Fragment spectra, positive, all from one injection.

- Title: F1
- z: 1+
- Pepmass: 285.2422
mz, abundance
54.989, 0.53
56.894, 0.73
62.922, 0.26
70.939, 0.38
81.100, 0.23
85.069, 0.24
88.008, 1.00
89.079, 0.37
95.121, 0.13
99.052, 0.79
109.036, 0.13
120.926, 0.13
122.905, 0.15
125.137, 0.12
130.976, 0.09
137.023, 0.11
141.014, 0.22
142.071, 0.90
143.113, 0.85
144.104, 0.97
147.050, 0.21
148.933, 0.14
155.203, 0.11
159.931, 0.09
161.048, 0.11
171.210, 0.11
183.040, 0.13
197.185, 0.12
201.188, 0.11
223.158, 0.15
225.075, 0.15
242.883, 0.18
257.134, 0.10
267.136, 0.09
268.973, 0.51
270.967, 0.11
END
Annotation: No formula scored well. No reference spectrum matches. Retention 2980 s.

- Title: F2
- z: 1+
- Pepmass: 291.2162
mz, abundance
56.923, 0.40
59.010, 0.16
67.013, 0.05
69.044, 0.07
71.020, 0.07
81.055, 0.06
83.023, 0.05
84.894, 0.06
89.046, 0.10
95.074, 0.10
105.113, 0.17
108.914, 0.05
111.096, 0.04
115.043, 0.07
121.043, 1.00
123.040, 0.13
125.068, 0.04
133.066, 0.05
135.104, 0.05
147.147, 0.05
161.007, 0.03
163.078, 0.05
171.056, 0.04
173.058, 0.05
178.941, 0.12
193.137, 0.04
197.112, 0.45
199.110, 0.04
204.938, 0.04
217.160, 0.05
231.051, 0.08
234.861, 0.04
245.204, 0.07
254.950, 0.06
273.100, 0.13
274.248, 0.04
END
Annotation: No formula scored well. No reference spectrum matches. Retention 2981 s.

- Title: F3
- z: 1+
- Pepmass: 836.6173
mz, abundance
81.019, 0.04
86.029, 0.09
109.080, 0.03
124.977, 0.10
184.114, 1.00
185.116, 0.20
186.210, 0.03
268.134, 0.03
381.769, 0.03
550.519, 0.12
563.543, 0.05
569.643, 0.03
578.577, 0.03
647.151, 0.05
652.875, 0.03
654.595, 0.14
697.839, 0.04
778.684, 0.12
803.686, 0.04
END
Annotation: Ion formula probably C48H87NO8P+. Some main peaks are unassigned, so the spectrum may be mixed. Retention 2981 s.

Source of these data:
Species: Homo sapiens
Instrument: Orbitrap Eclipse
Preparation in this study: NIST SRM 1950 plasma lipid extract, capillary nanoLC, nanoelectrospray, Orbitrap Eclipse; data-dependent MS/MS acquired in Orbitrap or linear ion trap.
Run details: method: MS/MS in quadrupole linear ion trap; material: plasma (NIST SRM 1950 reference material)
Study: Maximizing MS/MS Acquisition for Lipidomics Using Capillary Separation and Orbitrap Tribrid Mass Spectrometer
Keywords: lipidomics, nanoLC, tribrid instrument
